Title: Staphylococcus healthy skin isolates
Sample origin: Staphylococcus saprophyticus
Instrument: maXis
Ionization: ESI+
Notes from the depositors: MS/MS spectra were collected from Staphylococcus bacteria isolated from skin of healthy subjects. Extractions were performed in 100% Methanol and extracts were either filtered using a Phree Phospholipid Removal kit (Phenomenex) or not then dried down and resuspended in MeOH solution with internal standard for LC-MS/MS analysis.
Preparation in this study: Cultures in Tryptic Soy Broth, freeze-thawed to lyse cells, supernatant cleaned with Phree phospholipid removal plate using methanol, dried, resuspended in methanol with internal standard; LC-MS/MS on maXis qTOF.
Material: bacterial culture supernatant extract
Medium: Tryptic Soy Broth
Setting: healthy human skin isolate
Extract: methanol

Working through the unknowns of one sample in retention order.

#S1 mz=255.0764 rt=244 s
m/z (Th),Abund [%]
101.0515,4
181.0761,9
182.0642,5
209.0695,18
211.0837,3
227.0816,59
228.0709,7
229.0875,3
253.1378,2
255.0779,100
Likely formula C14H10N2O3 ([M+H]+, ion C14H11N2O3+). A better scan would help confirm this.
Structure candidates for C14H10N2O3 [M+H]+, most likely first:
9H-Pyrido(3,4-b)indole-3-carboxylic acid, 1-acetyl-, CC(=O)c1nc(C(=O)O)cc2c1[nH]c1ccccc12, p=17%
none of these, p=83%
Annotated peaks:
181.0761 C12H9N2+
209.0695 C13H9N2O+
227.0816 C13H11N2O2+
255.0779 precursor

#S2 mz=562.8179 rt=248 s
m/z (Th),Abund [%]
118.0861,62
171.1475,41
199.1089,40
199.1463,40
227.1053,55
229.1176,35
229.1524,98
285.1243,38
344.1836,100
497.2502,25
Low-mass fragments fit 118.0861 C5H12NO2+.

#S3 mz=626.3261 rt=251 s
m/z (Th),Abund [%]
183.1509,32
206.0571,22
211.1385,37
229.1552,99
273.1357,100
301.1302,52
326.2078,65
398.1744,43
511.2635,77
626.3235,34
Likely formula C31H43N7O7 ([M+H]+, ion C31H44N7O7+). Class: Carboxylic acids and derivatives. A better scan would help confirm this.
Annotated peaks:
183.1509 C10H19N2O+
211.1385 C6H19N4O4+
229.1552 C11H21N2O3+
626.3235 precursor

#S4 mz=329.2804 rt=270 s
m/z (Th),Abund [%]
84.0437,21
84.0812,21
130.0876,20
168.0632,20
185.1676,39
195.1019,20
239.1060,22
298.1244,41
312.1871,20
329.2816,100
Best ion formula, uncertain: C18H37N2O3+. A better scan would help confirm this. Much of the strong signal is not assigned to this ion.

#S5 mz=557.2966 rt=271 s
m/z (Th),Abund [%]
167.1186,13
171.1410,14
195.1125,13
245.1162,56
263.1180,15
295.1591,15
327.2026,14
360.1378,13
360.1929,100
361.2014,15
Likely formula C29H40N4O7 ([M+H]+, ion C29H41N4O7+). A better scan would help confirm this.
Annotated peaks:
167.1186 C9H15N2O+
195.1125 C10H15N2O2+
245.1162 C15H17O3+
263.1180 C17H15N2O+
295.1591 C10H23N4O6+

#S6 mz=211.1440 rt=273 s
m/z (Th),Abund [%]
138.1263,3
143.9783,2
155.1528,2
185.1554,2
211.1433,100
Best ion formula, uncertain: C11H19N2O2+.
Structure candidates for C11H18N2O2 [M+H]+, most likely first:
Cyclo(proline-leucine), CC(C)CC1NC(=O)C2CCCN2C1=O, p=36%
none of these, p=64%
Annotated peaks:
138.1263 C9H16N+
155.1528 C9H19N2+
211.1433 precursor

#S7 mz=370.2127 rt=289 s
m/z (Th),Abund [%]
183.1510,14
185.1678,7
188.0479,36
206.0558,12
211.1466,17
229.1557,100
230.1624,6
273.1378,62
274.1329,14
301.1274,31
Candidate ion formulas, none certain: C21H28N3O3+ (73% of fragment height).

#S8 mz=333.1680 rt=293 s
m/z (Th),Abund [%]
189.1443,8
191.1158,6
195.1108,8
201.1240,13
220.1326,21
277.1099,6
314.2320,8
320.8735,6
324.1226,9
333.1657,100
Best ion formula, uncertain: C17H26NaO5+. This ion alone may not settle the call.

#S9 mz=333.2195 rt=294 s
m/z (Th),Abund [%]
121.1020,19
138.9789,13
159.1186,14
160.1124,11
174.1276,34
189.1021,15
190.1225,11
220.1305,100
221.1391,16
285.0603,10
Best ion formula, uncertain: C19H29N2O3+. A better scan would help confirm this.
Annotated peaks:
121.1020 C9H13+
160.1124 C11H14N+
174.1276 C12H16N+
189.1021 C11H13N2O+
190.1225 C12H16NO+
220.1305 C13H18NO2+

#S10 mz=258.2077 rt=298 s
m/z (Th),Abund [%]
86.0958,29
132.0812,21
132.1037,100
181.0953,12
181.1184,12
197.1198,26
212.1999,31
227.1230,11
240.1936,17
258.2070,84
Likely formula C14H27NO3 ([M+H]+, ion C14H28NO3+).

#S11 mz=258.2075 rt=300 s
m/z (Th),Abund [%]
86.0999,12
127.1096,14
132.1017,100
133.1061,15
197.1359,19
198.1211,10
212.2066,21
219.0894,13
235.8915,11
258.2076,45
Likely formula C14H27NO3 ([M+H]+, ion C14H28NO3+).

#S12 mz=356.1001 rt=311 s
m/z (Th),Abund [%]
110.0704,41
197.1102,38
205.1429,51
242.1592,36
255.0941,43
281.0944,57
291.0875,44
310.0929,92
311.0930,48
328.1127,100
Best ion formula, uncertain: C21H14N3O3+. A better scan would help confirm this.

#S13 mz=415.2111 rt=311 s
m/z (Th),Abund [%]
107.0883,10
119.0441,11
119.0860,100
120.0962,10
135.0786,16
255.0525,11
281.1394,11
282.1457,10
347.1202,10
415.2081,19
Best ion formula, uncertain: C22H32NaO6+.
Annotated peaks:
119.0860 C9H11+
281.1394 C15H21O5+
415.2081 precursor

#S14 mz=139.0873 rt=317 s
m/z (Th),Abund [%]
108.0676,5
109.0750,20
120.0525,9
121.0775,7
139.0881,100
Likely formula C7H10N2O ([M+H]+, ion C7H11N2O+).
Structure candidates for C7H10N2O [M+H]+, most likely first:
2-(6-methylpyrazin-2-yl)ethanol, Cc1cncc(CCO)n1, p=12%
none of these, p=88%
Annotated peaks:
109.0750 C6H9N2+
121.0775 C7H9N2+
139.0881 precursor

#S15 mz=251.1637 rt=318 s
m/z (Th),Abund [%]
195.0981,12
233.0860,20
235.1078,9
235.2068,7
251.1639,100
Best ion formula, uncertain: C15H23O3+. A better scan would help confirm this.
